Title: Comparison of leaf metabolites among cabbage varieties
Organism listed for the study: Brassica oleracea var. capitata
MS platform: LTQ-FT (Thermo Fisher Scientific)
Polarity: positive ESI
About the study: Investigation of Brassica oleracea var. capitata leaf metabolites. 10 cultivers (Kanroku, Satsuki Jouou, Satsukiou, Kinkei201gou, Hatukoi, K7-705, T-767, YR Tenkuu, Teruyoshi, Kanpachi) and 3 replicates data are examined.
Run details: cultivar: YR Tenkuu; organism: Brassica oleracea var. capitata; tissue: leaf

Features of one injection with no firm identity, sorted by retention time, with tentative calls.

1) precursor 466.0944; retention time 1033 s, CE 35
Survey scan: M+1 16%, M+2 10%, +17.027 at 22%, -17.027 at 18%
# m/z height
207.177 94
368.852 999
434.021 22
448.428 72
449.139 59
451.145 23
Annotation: Likely inorganic or metal-containing ion. A better scan would help confirm this. Confidence 0.78.

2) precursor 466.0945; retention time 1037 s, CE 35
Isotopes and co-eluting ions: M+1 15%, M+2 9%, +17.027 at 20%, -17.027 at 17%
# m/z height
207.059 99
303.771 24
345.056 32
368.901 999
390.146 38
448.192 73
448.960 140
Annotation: Likely inorganic or metal-containing ion. A better scan would help confirm this. Confidence 0.78.

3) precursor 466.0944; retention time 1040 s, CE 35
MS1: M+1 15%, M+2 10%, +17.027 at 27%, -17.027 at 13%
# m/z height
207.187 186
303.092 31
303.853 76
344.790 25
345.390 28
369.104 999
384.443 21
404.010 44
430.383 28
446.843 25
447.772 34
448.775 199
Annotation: Likely inorganic or metal-containing ion. A better scan would help confirm this. Confidence 0.76.

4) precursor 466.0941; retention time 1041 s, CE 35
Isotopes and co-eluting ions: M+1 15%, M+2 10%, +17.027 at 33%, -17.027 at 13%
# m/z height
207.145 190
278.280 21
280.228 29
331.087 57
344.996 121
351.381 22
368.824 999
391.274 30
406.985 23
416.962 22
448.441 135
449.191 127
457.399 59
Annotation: Likely inorganic or metal-containing ion. A better scan would help confirm this. Confidence 0.77.

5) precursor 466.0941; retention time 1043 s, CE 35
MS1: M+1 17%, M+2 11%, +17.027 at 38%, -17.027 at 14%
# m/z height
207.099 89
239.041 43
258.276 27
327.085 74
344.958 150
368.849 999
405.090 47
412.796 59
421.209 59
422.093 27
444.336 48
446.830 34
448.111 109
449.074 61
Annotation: Likely inorganic or metal-containing ion. A better scan would help confirm this. Confidence 0.76.

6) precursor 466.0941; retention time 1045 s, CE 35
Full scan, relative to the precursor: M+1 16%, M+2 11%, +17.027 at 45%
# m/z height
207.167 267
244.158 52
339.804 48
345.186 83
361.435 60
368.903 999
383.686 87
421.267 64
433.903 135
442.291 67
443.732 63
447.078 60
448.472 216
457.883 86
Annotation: Likely inorganic or metal-containing ion. A better scan would help confirm this. Confidence 0.76.

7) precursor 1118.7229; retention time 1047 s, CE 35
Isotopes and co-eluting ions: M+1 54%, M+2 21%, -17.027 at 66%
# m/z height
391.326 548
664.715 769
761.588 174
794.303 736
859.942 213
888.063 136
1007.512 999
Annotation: Best ion formula, uncertain: C60H96N9O11+. This ion alone may not settle the call. Some main peaks are unassigned, so the spectrum may be mixed.

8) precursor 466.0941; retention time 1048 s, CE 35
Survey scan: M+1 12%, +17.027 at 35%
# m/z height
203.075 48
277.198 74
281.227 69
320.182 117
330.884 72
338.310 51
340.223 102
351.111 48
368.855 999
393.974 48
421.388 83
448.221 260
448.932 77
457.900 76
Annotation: Likely inorganic or metal-containing ion. A better scan would help confirm this. Confidence 0.78.
